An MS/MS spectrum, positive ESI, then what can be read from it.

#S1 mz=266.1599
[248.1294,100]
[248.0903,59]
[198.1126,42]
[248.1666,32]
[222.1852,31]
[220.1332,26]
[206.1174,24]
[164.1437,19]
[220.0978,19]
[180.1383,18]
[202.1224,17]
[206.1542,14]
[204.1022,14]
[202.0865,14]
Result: Best ion formula, uncertain: C11H24NO6+. The call may need more than this one scan. tR 0.7 min.

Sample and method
Source given for the study: Ocean Environmental Samples
Mass spectrometer: Q Exactive
Sample metadata: method: Q Exactive; setting: ocean, CCE P2107 cruise
Study: 220420 CCEP2107JA EnvMetabOrbi
